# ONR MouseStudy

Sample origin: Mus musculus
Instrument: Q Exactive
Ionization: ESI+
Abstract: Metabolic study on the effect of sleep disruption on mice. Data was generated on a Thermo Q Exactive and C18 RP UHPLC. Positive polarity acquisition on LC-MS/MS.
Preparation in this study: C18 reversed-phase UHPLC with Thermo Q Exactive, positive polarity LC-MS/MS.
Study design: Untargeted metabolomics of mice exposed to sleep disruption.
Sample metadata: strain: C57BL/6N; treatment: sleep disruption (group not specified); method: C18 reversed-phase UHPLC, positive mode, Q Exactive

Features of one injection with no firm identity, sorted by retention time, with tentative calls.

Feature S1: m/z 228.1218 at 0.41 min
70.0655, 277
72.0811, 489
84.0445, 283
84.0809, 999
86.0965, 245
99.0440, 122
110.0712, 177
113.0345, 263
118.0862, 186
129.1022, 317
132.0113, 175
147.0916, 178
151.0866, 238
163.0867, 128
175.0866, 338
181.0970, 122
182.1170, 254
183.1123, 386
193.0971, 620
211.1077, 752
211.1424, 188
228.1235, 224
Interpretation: Neutral losses: CH2O2 to 182.1170. Ion C11H18NO4+, likely [M+H]+ of C11H17NO4; structure open.

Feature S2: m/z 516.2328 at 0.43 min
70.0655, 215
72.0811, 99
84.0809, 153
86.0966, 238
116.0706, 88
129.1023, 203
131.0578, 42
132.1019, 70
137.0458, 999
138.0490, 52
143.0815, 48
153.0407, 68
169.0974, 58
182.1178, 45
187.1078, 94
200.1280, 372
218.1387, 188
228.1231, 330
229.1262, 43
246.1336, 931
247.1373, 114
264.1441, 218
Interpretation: By mass alone: 116.0706 C5H10NO2+, 86.0966 C5H12N+, 84.0809 C5H10N+, 72.0811 C4H10N+, 70.0655 C4H8N+.

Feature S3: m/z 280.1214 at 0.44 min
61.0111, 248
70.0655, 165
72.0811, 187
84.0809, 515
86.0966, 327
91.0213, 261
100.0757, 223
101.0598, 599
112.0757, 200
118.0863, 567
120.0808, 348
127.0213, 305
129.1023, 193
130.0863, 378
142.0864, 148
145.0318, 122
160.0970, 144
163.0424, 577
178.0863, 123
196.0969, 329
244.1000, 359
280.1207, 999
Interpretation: Neutral losses: 2 H2O to 244.1000. Best ion formula, uncertain: C11H22NO5S+.

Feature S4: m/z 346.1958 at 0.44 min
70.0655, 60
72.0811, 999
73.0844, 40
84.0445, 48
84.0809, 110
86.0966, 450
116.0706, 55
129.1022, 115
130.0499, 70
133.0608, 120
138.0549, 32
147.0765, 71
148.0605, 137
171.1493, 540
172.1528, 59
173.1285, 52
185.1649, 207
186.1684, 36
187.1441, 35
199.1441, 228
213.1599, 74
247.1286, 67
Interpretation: [M+H]+ of C15H27N3O6; a weak lead is Val-Val-Glu, CC(C)C(N)C(=O)NC(C(=O)NC(CCC(=O)O)C(=O)O)C(C)C or something close to it. Likely class: Polypeptides.

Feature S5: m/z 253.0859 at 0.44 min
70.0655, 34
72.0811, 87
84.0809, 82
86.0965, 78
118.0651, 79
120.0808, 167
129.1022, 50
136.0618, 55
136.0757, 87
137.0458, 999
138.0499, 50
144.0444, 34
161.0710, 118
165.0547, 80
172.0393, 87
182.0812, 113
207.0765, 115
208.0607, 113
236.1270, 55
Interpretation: By mass alone: 120.0808 C8H10N+, 118.0651 C8H8N+, 86.0965 C5H12N+, 84.0809 C5H10N+, 72.0811 C4H10N+.

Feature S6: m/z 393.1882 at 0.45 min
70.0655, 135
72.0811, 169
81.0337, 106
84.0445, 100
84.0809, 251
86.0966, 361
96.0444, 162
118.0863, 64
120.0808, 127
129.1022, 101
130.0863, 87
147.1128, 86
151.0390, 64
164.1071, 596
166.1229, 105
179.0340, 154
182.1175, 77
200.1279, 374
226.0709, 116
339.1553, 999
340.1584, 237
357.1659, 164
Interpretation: Neutral losses: 2 H2O to 357.1659, 3 H2O to 339.1553. Ion C16H29N2O9+, likely [M+H]+ of C16H28N2O9; structure open.

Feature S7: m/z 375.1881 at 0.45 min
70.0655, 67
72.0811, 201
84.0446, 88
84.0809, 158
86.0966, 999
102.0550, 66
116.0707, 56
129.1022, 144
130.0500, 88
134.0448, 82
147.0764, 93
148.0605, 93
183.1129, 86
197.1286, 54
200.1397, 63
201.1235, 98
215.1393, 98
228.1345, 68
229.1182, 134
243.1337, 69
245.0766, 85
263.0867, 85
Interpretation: [M+H]+ of C15H26N4O7; a weak lead is Ile-Glu-Asn, CCC(C)C(N)C(=O)NC(CCC(=O)O)C(=O)NC(CC(N)=O)C(=O)O or something close to it.

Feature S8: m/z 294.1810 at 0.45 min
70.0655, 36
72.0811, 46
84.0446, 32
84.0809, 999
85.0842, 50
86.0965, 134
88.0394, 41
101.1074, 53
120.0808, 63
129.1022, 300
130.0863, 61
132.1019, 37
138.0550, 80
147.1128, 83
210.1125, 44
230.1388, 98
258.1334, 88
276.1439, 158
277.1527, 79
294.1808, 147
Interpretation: [M+H]+ of C15H23N3O3; a weak lead is Lysylphenylalanine, NCCCCC(N)C(=O)NC(Cc1ccccc1)C(=O)O or something close to it. Likely class: Carboxylic acids and derivatives.
Structure candidates for C15H23N3O3 [M+H]+, most likely first: Lysylphenylalanine, NCCCCC(N)C(=O)NC(Cc1ccccc1)C(=O)O (0.69); phenylalanyllysine, NCCCCC(NC(=O)C(N)Cc1ccccc1)C(=O)O (0.03); none of these (0.28)

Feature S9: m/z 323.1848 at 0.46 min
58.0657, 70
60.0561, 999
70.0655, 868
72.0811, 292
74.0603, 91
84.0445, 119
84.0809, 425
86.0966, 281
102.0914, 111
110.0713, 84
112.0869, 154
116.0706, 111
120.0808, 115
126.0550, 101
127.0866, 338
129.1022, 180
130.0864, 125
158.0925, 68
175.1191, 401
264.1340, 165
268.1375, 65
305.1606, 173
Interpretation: By mass alone: 130.0864 C6H12NO2+, 86.0966 C5H12N+, 84.0809 C5H10N+, 72.0811 C4H10N+, 70.0655 C4H8N+.

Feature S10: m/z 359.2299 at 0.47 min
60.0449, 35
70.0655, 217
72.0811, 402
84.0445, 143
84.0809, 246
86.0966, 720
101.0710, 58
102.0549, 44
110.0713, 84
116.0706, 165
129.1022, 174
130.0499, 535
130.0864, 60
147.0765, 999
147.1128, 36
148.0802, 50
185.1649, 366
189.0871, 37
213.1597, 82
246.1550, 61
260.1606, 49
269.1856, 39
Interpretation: Ion C16H31N4O5+, likely [M+H]+ of C16H30N4O5; structure open. Likely class: Polypeptides.
Structure candidates for C16H30N4O5 [M+H]+, most likely first: Val-Leu-Gln, CC(C)CC(NC(=O)C(N)C(C)C)C(=O)NC(CCC(N)=O)C(=O)O (0.21); Val-Ile-Gln, CCC(C)C(NC(=O)C(N)C(C)C)C(=O)NC(CCC(N)=O)C(=O)O (0.12); none of these (0.67)

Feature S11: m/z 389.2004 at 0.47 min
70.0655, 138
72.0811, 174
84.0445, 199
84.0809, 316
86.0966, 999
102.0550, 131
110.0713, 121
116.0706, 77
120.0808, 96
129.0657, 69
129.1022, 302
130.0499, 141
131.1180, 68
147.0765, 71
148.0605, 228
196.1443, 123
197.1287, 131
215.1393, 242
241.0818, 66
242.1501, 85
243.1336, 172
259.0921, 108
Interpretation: By mass alone: 130.0499 C5H8NO3+, 86.0966 C5H12N+, 84.0809 C5H10N+, 84.0445 C4H6NO+, 72.0811 C4H10N+.

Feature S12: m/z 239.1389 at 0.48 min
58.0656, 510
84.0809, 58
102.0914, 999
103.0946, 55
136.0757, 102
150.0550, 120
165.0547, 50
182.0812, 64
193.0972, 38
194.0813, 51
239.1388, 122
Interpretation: Ion C12H19N2O3+, likely [M+H]+ of C12H18N2O3; structure open. This scan alone may not settle the call.
Structure candidates for C12H18N2O3 [M+H]+, most likely first: 1-(1,3-benzodioxol-5-ylamino)-3-(dimethylamino)propan-2-ol, CN(C)CC(O)CNc1ccc2c(c1)OCO2 (0.15); none of these (0.85)

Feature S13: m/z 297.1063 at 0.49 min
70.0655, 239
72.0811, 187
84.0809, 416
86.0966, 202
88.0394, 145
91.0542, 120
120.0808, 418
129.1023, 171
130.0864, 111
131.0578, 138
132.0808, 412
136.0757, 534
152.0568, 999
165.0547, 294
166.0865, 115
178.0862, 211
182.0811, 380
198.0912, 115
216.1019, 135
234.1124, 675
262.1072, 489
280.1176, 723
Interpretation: Ion C11H18N2NaO6+, likely [M+Na]+ of C11H18N2O6; structure open. This scan alone may not settle the call.
Structure candidates for C11H18N2O6 [M+Na]+, most likely first: CC(=O)NCCCC(NC(=O)CCC(=O)O)C(=O)O (in silico) (0.10); none of these (0.90)

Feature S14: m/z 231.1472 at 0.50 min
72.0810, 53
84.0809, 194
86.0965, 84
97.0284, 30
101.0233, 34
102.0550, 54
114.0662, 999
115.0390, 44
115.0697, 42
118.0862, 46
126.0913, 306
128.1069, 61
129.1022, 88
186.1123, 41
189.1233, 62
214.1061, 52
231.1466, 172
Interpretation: By mass alone: 102.0550 C4H8NO2+, 86.0965 C5H12N+, 84.0809 C5H10N+, 72.0810 C4H10N+.

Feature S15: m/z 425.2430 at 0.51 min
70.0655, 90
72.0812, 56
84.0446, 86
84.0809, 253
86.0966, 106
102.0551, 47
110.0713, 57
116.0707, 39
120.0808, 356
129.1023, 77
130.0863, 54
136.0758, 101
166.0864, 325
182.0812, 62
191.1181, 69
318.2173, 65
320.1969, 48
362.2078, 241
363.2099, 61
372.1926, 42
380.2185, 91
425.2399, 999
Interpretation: By mass alone: 136.0758 C8H10NO+, 120.0808 C8H10N+, 86.0966 C5H12N+, 84.0809 C5H10N+, 70.0655 C4H8N+.

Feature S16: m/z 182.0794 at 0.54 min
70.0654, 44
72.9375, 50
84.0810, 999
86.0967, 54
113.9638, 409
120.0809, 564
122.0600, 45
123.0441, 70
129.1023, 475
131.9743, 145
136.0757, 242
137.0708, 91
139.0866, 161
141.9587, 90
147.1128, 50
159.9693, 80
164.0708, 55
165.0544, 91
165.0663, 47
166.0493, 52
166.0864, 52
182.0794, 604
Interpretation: Best ion formula, uncertain: C7H13NNaO3+. This spectrum alone may not be enough to confirm it.

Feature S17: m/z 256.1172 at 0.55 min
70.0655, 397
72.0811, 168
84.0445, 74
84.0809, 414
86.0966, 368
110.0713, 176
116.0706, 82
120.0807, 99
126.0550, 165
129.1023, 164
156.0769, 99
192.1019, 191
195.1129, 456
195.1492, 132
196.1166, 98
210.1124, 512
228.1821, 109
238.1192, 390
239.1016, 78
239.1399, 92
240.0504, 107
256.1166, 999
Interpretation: Neutral losses: CH2O2 to 210.1124, CH2O2 + H2O to 192.1019. Best ion formula, uncertain: C12H18NO5+. This scan alone may not settle the call.

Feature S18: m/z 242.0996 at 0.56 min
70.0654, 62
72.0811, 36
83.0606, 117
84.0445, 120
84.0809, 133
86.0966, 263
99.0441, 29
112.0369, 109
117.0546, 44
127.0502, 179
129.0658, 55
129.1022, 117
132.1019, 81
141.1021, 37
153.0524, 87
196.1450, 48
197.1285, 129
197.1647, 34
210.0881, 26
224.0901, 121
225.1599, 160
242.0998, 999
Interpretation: Neutral losses: H2O to 224.0901. [M+Na]+ of C9H17NO5; best candidate, uncertain: pantothenic acid, CC(C)(CO)C(O)C(=O)NCCC(=O)O.
Structure candidates for C9H17NO5 [M+Na]+, most likely first: pantothenic acid, CC(C)(CO)C(O)C(=O)NCCC(=O)O (0.62); none of these (0.38)

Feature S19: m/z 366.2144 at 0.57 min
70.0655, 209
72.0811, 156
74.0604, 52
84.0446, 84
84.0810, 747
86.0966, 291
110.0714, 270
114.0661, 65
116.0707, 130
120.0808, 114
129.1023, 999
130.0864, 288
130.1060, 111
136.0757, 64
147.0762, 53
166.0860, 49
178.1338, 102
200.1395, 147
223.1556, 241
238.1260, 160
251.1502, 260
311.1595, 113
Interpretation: [M+H]+ of C17H27N5O4; a weak lead is CC(C)CC(N)C(=O)NC(Cc1cnc[nH]1)C(=O)N1CCCC1C(=O)O or something close to it. This scan alone may not settle the call.
Structure candidates for C17H27N5O4 [M+H]+, most likely first: CC(C)CC(N)C(=O)NC(Cc1cnc[nH]1)C(=O)N1CCCC1C(=O)O (0.04); CC(C)CC(NC(=O)C(N)Cc1cnc[nH]1)C(=O)N1CCCC1C(=O)O (0.03); CCC(C)C(NC(=O)C(N)Cc1cnc[nH]1)C(=O)N1CCCC1C(=O)O (0.03); none of these (0.90)

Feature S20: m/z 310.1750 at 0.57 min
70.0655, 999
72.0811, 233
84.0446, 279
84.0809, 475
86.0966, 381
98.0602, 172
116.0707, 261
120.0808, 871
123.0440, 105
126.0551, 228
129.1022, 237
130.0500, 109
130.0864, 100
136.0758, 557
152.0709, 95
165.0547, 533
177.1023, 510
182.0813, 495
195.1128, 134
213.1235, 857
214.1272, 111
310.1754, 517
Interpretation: [M+H]+ of C15H23N3O4; a weak lead is Pro-Pro-Pro, O=C(O)C1CCCN1C(=O)C1CCCN1C(=O)C1CCCN1 or something close to it. Likely class: Polypeptides.
Structure candidates for C15H23N3O4 [M+H]+, most likely first: Pro-Pro-Pro, O=C(O)C1CCCN1C(=O)C1CCCN1C(=O)C1CCCN1 (0.61); none of these (0.39)

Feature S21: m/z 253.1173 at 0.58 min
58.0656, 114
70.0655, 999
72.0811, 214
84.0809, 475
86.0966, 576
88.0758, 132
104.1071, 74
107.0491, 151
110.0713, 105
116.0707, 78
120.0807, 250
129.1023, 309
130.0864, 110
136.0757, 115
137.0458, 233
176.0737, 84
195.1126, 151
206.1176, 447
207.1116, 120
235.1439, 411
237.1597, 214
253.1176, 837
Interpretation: Neutral losses: CH2O2 to 207.1116. Best ion formula, uncertain: C10H18N2NaO4+. This scan alone may not settle the call.
Structure candidates for C10H18N2O4 [M+Na]+, most likely first: N,N'-Diacetyl-lysine, CC(=O)NCCCCC(NC(C)=O)C(=O)O (0.24); none of these (0.76)

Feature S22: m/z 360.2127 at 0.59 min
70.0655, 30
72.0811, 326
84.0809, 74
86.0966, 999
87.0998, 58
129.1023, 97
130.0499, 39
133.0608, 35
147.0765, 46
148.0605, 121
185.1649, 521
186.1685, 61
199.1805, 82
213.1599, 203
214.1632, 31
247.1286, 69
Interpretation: [M+H]+ of C16H29N3O6; a weak lead is Ile-Val-Glu, CCC(C)C(N)C(=O)NC(C(=O)NC(CCC(=O)O)C(=O)O)C(C)C or something close to it. Likely class: Polypeptides.
Structure candidates for C16H29N3O6 [M+H]+, most likely first: Leu-Val-Glu, CC(C)CC(N)C(=O)NC(C(=O)NC(CCC(=O)O)C(=O)O)C(C)C (0.18); Ile-Val-Glu, CCC(C)C(N)C(=O)NC(C(=O)NC(CCC(=O)O)C(=O)O)C(C)C (0.09); Val-Leu-Glu, CC(C)CC(NC(=O)C(N)C(C)C)C(=O)NC(CCC(=O)O)C(=O)O (0.04); none of these (0.69)
